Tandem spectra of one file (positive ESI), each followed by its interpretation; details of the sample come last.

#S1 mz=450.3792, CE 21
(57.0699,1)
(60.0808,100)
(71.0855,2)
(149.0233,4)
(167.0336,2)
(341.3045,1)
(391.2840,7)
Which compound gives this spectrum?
Best ion formula, uncertain: C24H52NO6+. This ion alone may not settle the call. Estimated probability 0.87. The spectrum may be mixed. Elutes at 5.5 min.

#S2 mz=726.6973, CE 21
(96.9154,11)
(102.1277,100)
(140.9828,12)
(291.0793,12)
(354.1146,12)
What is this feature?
Best ion formula, uncertain: C45H92NO5+. Estimated probability 0.52. The spectrum may be mixed. Elutes at 10.8 min.
Annotated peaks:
- 102.1277 = C6H16N+

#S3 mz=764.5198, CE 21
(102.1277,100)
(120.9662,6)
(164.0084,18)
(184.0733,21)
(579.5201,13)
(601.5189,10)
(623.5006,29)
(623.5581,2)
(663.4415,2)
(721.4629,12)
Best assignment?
Best ion formula, uncertain: C43H75NO8P+. A better scan would help confirm this. Estimated probability 0.80. The spectrum may be mixed. Elutes at 7.3 min.
Annotated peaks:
- 102.1277 = C6H16N+
- 184.0733 = C5H15NO4P+
- 601.5189 = C39H69O4+

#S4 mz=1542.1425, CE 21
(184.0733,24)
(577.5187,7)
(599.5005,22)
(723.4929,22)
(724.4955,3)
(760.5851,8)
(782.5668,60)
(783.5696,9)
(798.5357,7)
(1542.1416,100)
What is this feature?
Ion formula C84H164N2NaO16P2+; adduct and structure open. This ion alone may not settle the call. Elutes at 7.5 min.

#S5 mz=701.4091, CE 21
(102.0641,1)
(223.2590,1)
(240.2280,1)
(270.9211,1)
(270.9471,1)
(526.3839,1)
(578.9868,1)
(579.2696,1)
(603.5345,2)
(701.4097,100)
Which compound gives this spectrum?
Ion formula C42H63KO4P+; adduct and structure open. This ion alone may not settle the call. Elutes at 8.2 min.

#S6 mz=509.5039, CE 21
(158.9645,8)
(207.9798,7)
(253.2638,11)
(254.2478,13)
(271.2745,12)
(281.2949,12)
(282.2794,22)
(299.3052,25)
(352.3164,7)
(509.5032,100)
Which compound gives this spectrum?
[M+H]+ of C32H64N2O2; probably N-[2-(tetradecanoylamino)ethyl]hexadecanamide, CCCCCCCCCCCCCCCC(=O)NCCNC(=O)CCCCCCCCCCCCC or a near isomer. Likely class: Fatty Acyls. Estimated probability 0.75. Elutes at 5.9 min.
Annotated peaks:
- 253.2638 = C16H33N2+
- 254.2478 = C16H32NO+
- 271.2745 = C16H35N2O+
- 281.2949 = C18H37N2+
- 282.2794 = C18H36NO+
- 299.3052 = C18H39N2O+
- 509.5032 = precursor
Ranked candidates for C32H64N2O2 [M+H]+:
- N-[2-(tetradecanoylamino)ethyl]hexadecanamide, CCCCCCCCCCCCCCCC(=O)NCCNC(=O)CCCCCCCCCCCCC, p=75%
- other, p=25%

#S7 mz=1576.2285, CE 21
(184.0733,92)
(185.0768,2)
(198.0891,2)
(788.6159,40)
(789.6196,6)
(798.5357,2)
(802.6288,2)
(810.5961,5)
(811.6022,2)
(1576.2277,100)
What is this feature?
Probably PC 36:1, C44H86NO8P, as [2M+H]+. This ion alone may not settle the call. Estimated probability 0.88. Elutes at 8.1 min.
Annotated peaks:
- 184.0733 = C5H15NO4P+
- 1576.2277 = precursor

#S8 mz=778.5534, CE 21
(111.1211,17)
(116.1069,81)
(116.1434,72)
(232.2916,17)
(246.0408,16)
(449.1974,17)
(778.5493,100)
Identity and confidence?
No confident match or formula. The spectrum may be mixed. Elutes at 10.1 min.

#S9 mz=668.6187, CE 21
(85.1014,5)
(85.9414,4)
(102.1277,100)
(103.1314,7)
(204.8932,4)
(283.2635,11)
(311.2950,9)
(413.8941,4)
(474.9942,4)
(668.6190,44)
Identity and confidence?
Candidate ion formulas, none certain: C41H82NO5+ (score 0.89, explains 48%). If C41H82NO5+: fragment formulas: 311.2950 C20H39O2+, 283.2635 C18H35O2+, 85.1014 C6H13+. Elutes at 8.1 min.

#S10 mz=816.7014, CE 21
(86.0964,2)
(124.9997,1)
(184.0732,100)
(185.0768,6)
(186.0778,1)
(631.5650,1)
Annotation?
Probably SM 42:1;O2, C47H95N2O6P, as [M+H]+. What was isolated is the M+1 isotope of that ion. Estimated probability 0.86. The spectrum may be mixed. Elutes at 8.6 min.

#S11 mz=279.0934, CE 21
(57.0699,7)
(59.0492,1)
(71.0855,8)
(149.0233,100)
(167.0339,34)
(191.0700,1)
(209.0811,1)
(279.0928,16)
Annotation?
Best ion formula, uncertain: C18H16OP+. This spectrum alone may not be enough to confirm it. Much of the strong signal is not assigned to this ion. The spectrum may be mixed. Elutes at 9.7 min.

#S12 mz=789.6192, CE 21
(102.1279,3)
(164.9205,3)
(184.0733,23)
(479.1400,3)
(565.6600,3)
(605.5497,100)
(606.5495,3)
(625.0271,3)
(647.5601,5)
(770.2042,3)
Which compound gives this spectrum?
Lipid PC 36:1 (C44H86NO8P, [M+H]+); chains and positions are not fixed. What was isolated is the M+1 isotope of that ion. Estimated probability 0.93. Elutes at 9.4 min.

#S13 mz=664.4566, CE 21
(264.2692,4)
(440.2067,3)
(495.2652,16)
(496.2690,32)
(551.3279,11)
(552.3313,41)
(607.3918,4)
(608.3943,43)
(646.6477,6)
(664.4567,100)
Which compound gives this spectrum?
Ion formula C42H64O4P+; adduct and structure open. What was isolated is the M+1 isotope of that ion. The spectrum may be mixed. Elutes at 9.5 min.

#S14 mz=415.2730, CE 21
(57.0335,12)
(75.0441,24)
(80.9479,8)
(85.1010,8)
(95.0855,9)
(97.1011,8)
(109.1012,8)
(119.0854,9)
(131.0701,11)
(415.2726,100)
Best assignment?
No confident match or formula. The spectrum may be mixed. Elutes at 5.4 min.

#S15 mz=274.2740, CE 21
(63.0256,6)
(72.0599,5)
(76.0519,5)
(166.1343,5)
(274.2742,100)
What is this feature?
Best ion formula, uncertain: C16H36NO2+. Elutes at 10.2 min.

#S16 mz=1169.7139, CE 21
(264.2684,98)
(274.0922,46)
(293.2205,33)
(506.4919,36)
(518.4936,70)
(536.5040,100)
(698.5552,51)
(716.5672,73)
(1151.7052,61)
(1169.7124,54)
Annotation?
C57H105N2O22+; most likely C57H104N2O22 as [M+H]+. No structure assigned. Likely class: Sphingolipids. Estimated probability 0.78. Elutes at 5.9 min.
Annotated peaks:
- 264.2684 = C18H34N+
- 274.0922 = C11H16NO7+
- 506.4919 = C33H64NO2+
- 518.4936 = C34H64NO2+
- 698.5552 = C40H76NO8+
- 716.5672 = C40H78NO9+
- 1151.7052 = C57H103N2O21+ (loss of H2O)
- 1169.7124 = precursor
Ranked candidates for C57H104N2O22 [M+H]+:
- GM3 t18:0/16:1, CCCCCCCCCC=CCCCCC(=O)NC(COC1OC(CO)C(OC2OC(CO)C(O)C(OC3(C(=O)O)CC(O)C(NC(C)=O)C(C(O)C(O)CO)O3)C2O)C(O)C1O)C(O)C(O)CCCCCCCCCCCCCC, p=13%
- CCCCCCCCCCCCCC=CC(O)C(COC1OC(CO)C(OC2OC(CO)C(O)C(OC3(C(=O)O)CC(O)C(NC(C)=O)C(C(O)C(O)CO)O3)C2O)C(O)C1O)NC(=O)C(O)CCCCCCCCCCCCCC (in silico), p=3%
- other, p=84%

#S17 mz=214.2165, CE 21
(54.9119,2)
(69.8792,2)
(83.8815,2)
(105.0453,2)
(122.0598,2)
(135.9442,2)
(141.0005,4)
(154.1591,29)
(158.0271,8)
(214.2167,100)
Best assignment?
Best ion formula, uncertain: C13H28NO+. This spectrum alone may not be enough to confirm it. Estimated probability 0.84. Elutes at 9.6 min.
Annotated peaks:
- 154.1591 = C10H20N+ (loss of C3H8O)
- 214.2167 = precursor

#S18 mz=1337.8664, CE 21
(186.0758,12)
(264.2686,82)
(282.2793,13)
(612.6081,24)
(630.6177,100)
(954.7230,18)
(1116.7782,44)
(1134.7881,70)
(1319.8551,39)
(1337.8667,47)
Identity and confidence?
Ion formula C68H125N2O23+; adduct and structure open. Likely class: Sphingolipids. Estimated probability 0.92. Elutes at 7.5 min.
Annotated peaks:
- 186.0758 = C8H12NO4+
- 264.2686 = C18H34N+
- 282.2793 = C18H36NO+
- 954.7230 = C54H100NO12+
- 1116.7782 = C60H110NO17+
- 1134.7881 = C60H112NO18+
- 1319.8551 = C68H123N2O22+ (loss of H2O)
- 1337.8667 = precursor

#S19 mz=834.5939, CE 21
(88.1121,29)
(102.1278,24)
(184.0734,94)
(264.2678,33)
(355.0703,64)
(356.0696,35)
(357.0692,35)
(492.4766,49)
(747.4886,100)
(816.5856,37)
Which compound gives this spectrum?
No confident match or formula. The spectrum may be mixed. Elutes at 6.2 min.

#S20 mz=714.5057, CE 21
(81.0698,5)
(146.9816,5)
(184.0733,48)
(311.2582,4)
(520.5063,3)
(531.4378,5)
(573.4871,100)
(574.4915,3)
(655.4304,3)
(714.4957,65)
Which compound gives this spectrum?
Candidate ion formulas, none certain: C37H74NNaO8P+ (score 0.33, explains 92%). Neutral losses: C2H8NO4P to 573.4871. Elutes at 6.9 min.

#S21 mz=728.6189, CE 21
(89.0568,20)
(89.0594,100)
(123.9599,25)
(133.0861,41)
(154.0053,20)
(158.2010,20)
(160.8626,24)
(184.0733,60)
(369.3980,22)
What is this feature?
No annotation. Elutes at 5.8 min.

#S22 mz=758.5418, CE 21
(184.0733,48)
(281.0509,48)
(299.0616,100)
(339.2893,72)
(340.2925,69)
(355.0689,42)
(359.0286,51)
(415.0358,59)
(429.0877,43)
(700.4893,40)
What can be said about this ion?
Not annotated. The spectrum may be mixed. Elutes at 6.5 min.

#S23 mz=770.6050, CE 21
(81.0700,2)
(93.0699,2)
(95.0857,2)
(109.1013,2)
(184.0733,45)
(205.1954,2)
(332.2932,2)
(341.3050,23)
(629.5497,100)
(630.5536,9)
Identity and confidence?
C44H85NO7P+; most likely C44H84NO7P as [M+H]+. No structure assigned. Estimated probability 0.78. The spectrum may be mixed. Elutes at 7.9 min.
Annotated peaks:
- 184.0733 = C5H15NO4P+
- 341.3050 = C21H41O3+
- 629.5497 = C41H73O4+

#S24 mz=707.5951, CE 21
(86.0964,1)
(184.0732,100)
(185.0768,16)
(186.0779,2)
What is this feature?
Best ion formula, uncertain: C39H82N2O6P+. What was isolated is the M+2 isotope of that ion. Estimated probability 0.88. The spectrum may be mixed. Elutes at 7.0 min.

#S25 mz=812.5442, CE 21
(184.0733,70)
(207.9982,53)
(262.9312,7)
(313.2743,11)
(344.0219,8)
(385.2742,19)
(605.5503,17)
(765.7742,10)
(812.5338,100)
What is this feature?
Probably PS 38:4, C44H78NO10P, as [M+H]+. Estimated probability 0.81. Elutes at 6.2 min.
Annotated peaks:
- 184.0733 = C5H15NO4P+
- 313.2743 = C19H37O3+
- 385.2742 = C25H37O3+
- 605.5503 = C39H73O4+
- 812.5338 = precursor

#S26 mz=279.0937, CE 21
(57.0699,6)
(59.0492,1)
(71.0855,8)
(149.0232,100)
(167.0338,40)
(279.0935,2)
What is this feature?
Unassigned. Elutes at 5.9 min.

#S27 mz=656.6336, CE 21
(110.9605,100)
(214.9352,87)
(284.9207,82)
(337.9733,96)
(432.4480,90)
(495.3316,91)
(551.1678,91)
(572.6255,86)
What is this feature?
Likely inorganic or metal-containing ion. Estimated probability 0.65. Elutes at 11.7 min.

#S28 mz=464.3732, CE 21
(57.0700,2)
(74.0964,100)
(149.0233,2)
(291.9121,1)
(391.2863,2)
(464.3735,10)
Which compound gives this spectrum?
Best ion formula, uncertain: C28H50NO4+. Estimated probability 0.78. Elutes at 5.8 min.
Annotated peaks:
- 74.0964 = C4H12N+
- 464.3735 = precursor

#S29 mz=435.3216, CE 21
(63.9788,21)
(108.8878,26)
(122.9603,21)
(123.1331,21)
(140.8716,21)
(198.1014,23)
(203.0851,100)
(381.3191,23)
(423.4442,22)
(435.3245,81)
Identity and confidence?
Candidate ion formulas, none certain: C25H43N2O4+ (score 0.25, explains 28%). Elutes at 9.6 min.

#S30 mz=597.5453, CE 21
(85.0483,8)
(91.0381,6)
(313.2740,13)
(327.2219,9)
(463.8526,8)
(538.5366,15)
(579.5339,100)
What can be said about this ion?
Best ion formula, uncertain: C37H73O5+. This ion alone may not settle the call. Estimated probability 0.55. Elutes at 9.0 min.
Annotated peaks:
- 91.0381 = C3H7O3+
- 313.2740 = C19H37O3+
- 579.5339 = C37H71O4+ (loss of H2O)

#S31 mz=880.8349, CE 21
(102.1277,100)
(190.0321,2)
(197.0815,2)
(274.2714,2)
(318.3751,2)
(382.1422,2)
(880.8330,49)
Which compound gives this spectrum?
Best ion formula, uncertain: C55H110NO6+. A better scan would help confirm this. Estimated probability 0.84. Elutes at 11.7 min.

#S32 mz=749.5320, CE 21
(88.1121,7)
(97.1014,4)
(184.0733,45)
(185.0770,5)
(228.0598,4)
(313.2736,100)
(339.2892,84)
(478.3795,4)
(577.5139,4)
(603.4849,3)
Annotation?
No confident match or formula. Elutes at 6.4 min.

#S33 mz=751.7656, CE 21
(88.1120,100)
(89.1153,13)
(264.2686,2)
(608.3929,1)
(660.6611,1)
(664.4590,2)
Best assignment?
Candidate ion formulas, none certain: C48H99N2O3+ (score 0.18, explains 61%). The spectrum may be mixed. Elutes at 9.8 min.

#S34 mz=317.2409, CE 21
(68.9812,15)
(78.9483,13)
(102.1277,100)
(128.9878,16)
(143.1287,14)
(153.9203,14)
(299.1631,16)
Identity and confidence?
Unassigned. Elutes at 9.2 min.

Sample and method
Source: Homo sapiens; human cytomegalovirus
MS platform: Thermo Orbitrap Exploris 240
Run details: method: positive mode, reversed phase C18; strain: primary human foreskin fibroblasts (HFF); time: 72 hours post infection; treatment: HCMV infection with vehicle (water); material: cultured primary fibroblast cells; dna synthesis inhibtor: H20 Time
Data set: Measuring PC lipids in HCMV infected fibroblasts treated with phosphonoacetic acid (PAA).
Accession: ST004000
